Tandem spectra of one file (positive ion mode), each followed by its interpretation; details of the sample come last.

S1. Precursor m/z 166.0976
59.0611:3
67.0297:7 (C3H3N2+)
83.0609:8 (C4H7N2+)
84.0449:5 (C4H6NO+)
107.0606:5 (C6H7N2+)
124.0870:100 (C6H10N3+)
125.0711:9 (C6H9N2O+)
125.0822:40
148.0868:5 (C8H10N3+)
149.0706:5 (C8H9N2O+)
149.0821:8
166.0971:55 (C8H12N3O+ precursor)
ID: Likely formula C8H11N3O ([M+H]+, ion C8H12N3O+). It comes off at 722 s.
Possible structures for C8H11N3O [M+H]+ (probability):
0.09 N-(2,5-dimethylpyrimidin-4-yl)acetamide, CC(=O)Nc1nc(C)ncc1C (in silico)
0.04 CC(=O)Nc1cnc(C)nc1C (in silico)
0.04 CC(=O)Nc1nc(C)cnc1C (in silico)
0.83 something else

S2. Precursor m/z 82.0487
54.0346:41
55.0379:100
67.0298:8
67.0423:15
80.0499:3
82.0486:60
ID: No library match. No formula scored well. Neutral losses: HCN to 55.0379. It comes off at 703 s.

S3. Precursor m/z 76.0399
58.0295:17 (C2H4NO+)
59.0373:83
76.0399:100 (C2H6NO2+ precursor)
ID: Tentative composition C2H6NO2+. It comes off at 707 s.
Possible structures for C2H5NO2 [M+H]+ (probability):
0.11 N,N-dihydroxyethenamine, C=CN(O)O
0.08 Glycine, NCC(=O)O
0.06 Nitroethane, CC[N+](=O)[O-]
0.05 2-hydroxyacetamide, NC(=O)CO
0.04 Acetohydroxamic acid, CC(=O)NO
0.66 something else

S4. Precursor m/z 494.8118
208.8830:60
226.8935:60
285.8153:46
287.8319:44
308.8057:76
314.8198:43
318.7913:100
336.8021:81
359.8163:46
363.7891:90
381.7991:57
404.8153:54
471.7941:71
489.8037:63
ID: Likely inorganic or metal-containing ion. It comes off at 711 s.

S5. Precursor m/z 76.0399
58.0295:15 (C2H4NO+)
59.0373:90
76.0399:100 (C2H6NO2+ precursor)
ID: Tentative composition C2H6NO2+. It comes off at 718 s.
Possible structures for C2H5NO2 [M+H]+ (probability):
0.11 N,N-dihydroxyethenamine, C=CN(O)O
0.08 Glycine, NCC(=O)O
0.06 Nitroethane, CC[N+](=O)[O-]
0.05 2-hydroxyacetamide, NC(=O)CO
0.04 Acetohydroxamic acid, CC(=O)NO
0.66 something else

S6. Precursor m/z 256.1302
57.0706:14 (C4H9+)
69.9012:45
81.0454:12 (C4H5N2+)
110.0716:14 (C5H8N3+)
135.0666:12 (C6H7N4+)
161.0824:12 (C8H9N4+)
173.0821:10 (C9H9N4+)
174.0772:10 (C8H8N5+)
187.0992:9 (C10H11N4+)
188.0920:14
214.1088:14 (C11H12N5+)
215.1039:14 (C10H11N6+)
216.1117:12 (C10H12N6+•)
256.1303:100 (C12H14N7+ precursor)
ID: Tentative composition C12H14N7+. A better scan would help confirm this. It comes off at 714 s.

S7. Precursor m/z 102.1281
56.0502:6
57.0706:1 (C4H9+)
58.0658:13 (C3H8N+)
59.0611:3
59.0736:5
60.0451:1
60.0585:1
60.0644:3
72.0814:4 (C4H10N+)
74.0606:1
74.0970:20 (C4H12N+)
85.0289:1
87.0683:3
102.1281:100 (C6H16N+ precursor)
ID: Tentatively Triethylamine, CCN(CC)CC (C6H15N, [M+H]+). Likely class: Organonitrogen compounds. It comes off at 709 s.
Possible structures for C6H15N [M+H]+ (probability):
0.58 Triethylamine, CCN(CC)CC
0.04 N,N-dimethylbutylamine, CCCCN(C)C
0.03 hexylamine, CCCCCCN
0.35 something else

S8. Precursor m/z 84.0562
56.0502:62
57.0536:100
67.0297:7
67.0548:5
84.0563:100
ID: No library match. No formula scored well. Low-mass fragments fit 67.0548 C5H7+, 67.0297 C3H3N2+, 56.0502 C3H6N+. It comes off at 719 s.

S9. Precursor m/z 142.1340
56.0502:25 (C3H6N+)
59.0611:48 (C2H7N2+)
59.9309:39
70.0658:35 (C4H8N+)
83.0609:19 (C4H7N2+)
84.0812:81 (C5H10N+)
97.0764:15 (C5H9N2+)
100.0509:75
100.0872:32 (C4H10N3+)
111.0924:24 (C6H11N2+)
112.0871:24 (C5H10N3+)
118.9676:100
125.1076:56 (C7H13N2+)
142.1340:57 (C7H16N3+ precursor)
ID: The ion is C7H16N3+. It comes off at 712 s.

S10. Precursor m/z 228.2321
55.0550:6 (C4H7+)
57.0706:12 (C4H9+)
60.0451:30 (C2H6NO+)
67.0549:8 (C5H7+)
69.0704:5 (C5H9+)
71.0860:4 (C5H11+)
81.0704:10 (C6H9+)
83.0859:6 (C6H11+)
95.0859:19 (C7H11+)
109.1015:10 (C8H13+)
118.9674:5
175.1483:9
193.1594:4
228.2320:100 (C14H30NO+ precursor)
ID: Likely formula C14H29NO ([M+H]+, ion C14H30NO+). It comes off at 718 s.
Possible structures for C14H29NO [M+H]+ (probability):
0.15 Tetradecanamide, CCCCCCCCCCCCCC(N)=O
0.07 N-dodecylacetamide, CCCCCCCCCCCCNC(C)=O
0.78 something else

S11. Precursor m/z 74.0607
56.0502:25 (C3H6N+)
57.0342:2 (C3H5O+)
58.0660:2
74.0606:100 (C3H8NO+ precursor)
ID: The ion is C3H8NO+. It comes off at 718 s.
Possible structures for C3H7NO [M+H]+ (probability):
0.17 N-Methylacetamide, CNC(C)=O
0.07 Acetone oxime, CC(C)=NO
0.04 3-methylaziridin-2-ol, CC1NC1O
0.03 Oxazolidine, C1COCN1
0.69 something else

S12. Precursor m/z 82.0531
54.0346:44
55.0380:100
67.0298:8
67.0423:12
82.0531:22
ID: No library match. No formula scored well. Low-mass fragments fit 67.0298 C3H3N2+, 54.0346 C3H4N+. It comes off at 705 s.

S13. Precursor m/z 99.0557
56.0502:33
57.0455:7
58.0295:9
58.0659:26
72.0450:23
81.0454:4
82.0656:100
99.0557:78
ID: Likely formula C4H6N2O ([M+H]+, ion C4H7N2O+). It comes off at 706 s.

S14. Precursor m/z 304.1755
58.0659:14
69.0340:10 (C4H5O+ (piece *C(=O)C(=C)C))
91.0546:40 (C7H7+)
113.0600:100 (C6H9O2+ (piece *CCOC(=O)C(=C)C))
212.2370:10
ID: Likely C=C(C)C(=O)OCCOCCOCCOC(=O)C(=C)C (C14H22O6, [M+NH4]+). Likely class: Carboxylic acids and derivatives. It comes off at 710 s.
Possible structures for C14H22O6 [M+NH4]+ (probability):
0.75 C=C(C)C(=O)OCCOCCOCCOC(=O)C(=C)C
0.25 something else

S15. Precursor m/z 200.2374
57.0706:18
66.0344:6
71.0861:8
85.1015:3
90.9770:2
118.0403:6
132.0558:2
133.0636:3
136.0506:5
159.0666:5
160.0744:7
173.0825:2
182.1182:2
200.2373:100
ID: The ion is C13H30N+. It comes off at 723 s.

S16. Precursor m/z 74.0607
56.0502:26 (C3H6N+)
57.0343:2 (C3H5O+)
58.0659:1
59.0736:2
74.0606:100 (C3H8NO+ precursor)
ID: The ion is C3H8NO+. It comes off at 707 s.
Possible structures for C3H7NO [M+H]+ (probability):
0.17 N-Methylacetamide, CNC(C)=O
0.07 Acetone oxime, CC(C)=NO
0.04 3-methylaziridin-2-ol, CC1NC1O
0.03 Oxazolidine, C1COCN1
0.69 something else

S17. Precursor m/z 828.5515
67.0549:19 (C5H7+)
71.0735:23
71.0861:11 (C5H11+)
79.0548:16 (C6H7+)
81.0704:15 (C6H9+)
86.0969:100 (C5H12N+)
91.0546:25 (C7H7+)
93.0703:10 (C7H9+)
95.0859:12 (C7H11+)
105.0702:11 (C8H9+)
146.9817:71 (C2H5NaO4P+)
645.4846:77
769.4764:38
828.5505:22 (C46H80NNaO8P+ precursor)
ID: Likely formula C46H80NO8P ([M+Na]+, ion C46H80NNaO8P+). Likely class: Glycerophospholipids. It comes off at 723 s.

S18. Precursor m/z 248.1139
68.0501:9 (C4H6N+)
93.0452:5 (C5H5N2+)
95.0608:35 (C5H7N2+)
109.0761:4 (C6H9N2+)
110.0716:11 (C5H8N3+)
120.0559:17 (C6H6N3+)
124.0870:13 (C6H10N3+)
137.0822:94 (C6H9N4+)
161.0822:100 (C8H9N4+)
165.0770:11 (C7H9N4O+)
179.0927:69 (C8H11N4O+)
202.1093:15 (C10H12N5+)
207.0880:20 (C9H11N4O2+)
220.1189:31
ID: Tentative composition C11H14N5O2+. It comes off at 715 s.

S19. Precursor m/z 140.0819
56.0502:6 (C3H6N+)
57.0455:8 (C2H5N2+)
57.9355:16
58.0295:21 (C2H4NO+)
58.0659:13 (C3H8N+)
71.0610:7 (C3H7N2+)
74.0970:12
82.0657:6 (C5H8N+)
98.0717:100 (C4H8N3+)
99.0557:18 (C4H7N2O+)
99.0919:9
116.9721:42
122.0714:53 (C6H8N3+)
140.0815:60 (C6H10N3O+ precursor)
ID: Likely formula C6H9N3O ([M+H]+, ion C6H10N3O+). It comes off at 723 s.

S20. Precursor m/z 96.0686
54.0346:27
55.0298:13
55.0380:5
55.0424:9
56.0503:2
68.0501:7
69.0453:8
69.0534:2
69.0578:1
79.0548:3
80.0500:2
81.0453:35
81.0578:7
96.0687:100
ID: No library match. No formula scored well. Low-mass fragments fit 81.0453 C4H5N2+, 80.0500 C5H6N+, 69.0453 C3H5N2+, 68.0501 C4H6N+, 56.0503 C3H6N+, 55.0298 C2H3N2+, 54.0346 C3H4N+. It comes off at 716 s.

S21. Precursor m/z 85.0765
56.0501:2 (C3H6N+)
57.0455:2 (C2H5N2+)
58.0659:21 (C3H8N+)
68.0501:25 (C4H6N+)
85.0765:100 (C4H9N2+ precursor)
ID: Likely formula C4H8N2 ([M+H]+, ion C4H9N2+). It comes off at 714 s.
Possible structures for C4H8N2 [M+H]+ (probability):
0.11 4-aminobutanenitrile, N#CCCCN
0.04 2-methylpropane-1,3-diimine, CC(C=N)C=N
0.85 something else

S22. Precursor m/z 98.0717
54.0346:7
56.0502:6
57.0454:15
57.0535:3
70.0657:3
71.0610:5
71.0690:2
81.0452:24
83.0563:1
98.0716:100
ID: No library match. Candidate ion formulas, none certain: C4H8N3+, score 0.90. If right, neutral C4H7N3, [M+H]+. Assuming C4H8N3+: assigned ions: 81.0452 C4H5N2+, 71.0610 C3H7N2+, 57.0454 C2H5N2+, 56.0502 C3H6N+, 54.0346 C3H4N+. Neutral losses: NH3 to 81.0452, HCN to 71.0610. It comes off at 707 s.

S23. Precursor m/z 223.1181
56.0501:8
73.0290:100 (C3H5O2+)
89.0602:47 (C4H9O2+ (piece *CCOCCO))
97.0763:20
110.0718:12
111.0919:9
112.0871:20
122.0705:9
133.0858:20 (C6H13O3+ (piece *CCOCCOCCO))
136.0872:25
157.9855:8
177.1132:32 (C8H17O4+)
195.1234:26 (C8H19O5+)
223.1179:18 (C9H19O6+ precursor)
ID: Likely 2-[2-[2-(2-hydroxyethoxy)ethoxy]ethoxy]ethyl formate, O=COCCOCCOCCOCCO (C9H18O6, [M+H]+). It comes off at 709 s.
Possible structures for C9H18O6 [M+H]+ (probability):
0.74 2-[2-[2-(2-hydroxyethoxy)ethoxy]ethoxy]ethyl formate, O=COCCOCCOCCOCCO
0.26 something else

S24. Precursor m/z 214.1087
57.0707:24
71.0860:6
81.0704:11 (C6H9+)
88.0759:6
91.0295:21 (C5H3N2+)
95.0857:14
132.0555:43 (C7H6N3+)
134.0712:10 (C7H8N3+)
146.0709:16 (C8H8N3+)
172.0970:10
173.0819:51 (C9H9N4+)
174.0899:20 (C9H10N4+•)
187.0969:20
214.1086:100 (C11H12N5+ precursor)
ID: Tentative composition C11H12N5+. It comes off at 712 s.

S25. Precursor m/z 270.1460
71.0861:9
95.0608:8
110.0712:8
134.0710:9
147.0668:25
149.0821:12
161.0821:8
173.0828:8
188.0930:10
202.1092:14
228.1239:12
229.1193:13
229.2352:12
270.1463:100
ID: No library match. Candidate ion formulas, none certain: C13H16N7+, score 0.19. Low-mass fragments fit 173.0828 C9H9N4+, 147.0668 C7H7N4+, 134.0710 C7H8N3+, 110.0712 C5H8N3+, 95.0608 C5H7N2+, 71.0861 C5H11+. Commonly read as 110.0712 (histidine immonium), though other structures fit. It comes off at 714 s.

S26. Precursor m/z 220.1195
56.0502:26 (C3H6N+)
95.0606:39 (C5H7N2+)
97.0763:24 (C5H9N2+)
109.0762:33 (C6H9N2+)
110.0720:24 (C5H8N3+)
111.0917:23 (C6H11N2+)
112.0870:26 (C5H10N3+)
124.0869:21 (C6H10N3+)
136.0874:27 (C7H10N3+)
137.0821:80 (C6H9N4+)
161.0823:23 (C8H9N4+)
178.1084:40 (C8H12N5+)
179.0928:100 (C8H11N4O+)
220.1182:40 (C10H14N5O+ precursor)
ID: Tentative composition C10H14N5O+. It comes off at 706 s.

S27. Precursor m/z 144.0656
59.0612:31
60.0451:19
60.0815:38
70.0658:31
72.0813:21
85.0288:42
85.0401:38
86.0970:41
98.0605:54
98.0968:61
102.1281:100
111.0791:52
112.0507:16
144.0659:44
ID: Tentative composition C6H10NO3+. It comes off at 705 s.

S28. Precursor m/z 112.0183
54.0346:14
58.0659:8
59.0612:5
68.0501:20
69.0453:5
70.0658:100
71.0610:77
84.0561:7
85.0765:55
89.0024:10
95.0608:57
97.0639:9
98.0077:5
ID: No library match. No formula scored well. It comes off at 701 s.

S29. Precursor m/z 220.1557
95.0608:42 (C5H7N2+)
97.0766:19 (C5H9N2+)
109.0760:28 (C6H9N2+)
112.0873:20 (C5H10N3+)
124.0872:27 (C6H10N3+)
136.0868:29 (C7H10N3+)
137.0821:85 (C6H9N4+)
161.0821:36 (C8H9N4+)
162.1026:30 (C9H12N3+)
177.1138:30
178.1085:46 (C8H12N5+)
179.0928:100
203.1285:26
220.1553:90 (C11H18N5+ precursor)
ID: Tentative composition C11H18N5+. It comes off at 707 s.

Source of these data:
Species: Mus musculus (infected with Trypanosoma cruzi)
Mass spectrometer: Q Exactive
This injection: method: polar C18, positive mode, Q Exactive; health: acute Chagas disease; extract: methanol (100%); material: blood plasma; latitude and longitude as deposited: 35.19 N, 97.44 W; treatment: carnitine
Study: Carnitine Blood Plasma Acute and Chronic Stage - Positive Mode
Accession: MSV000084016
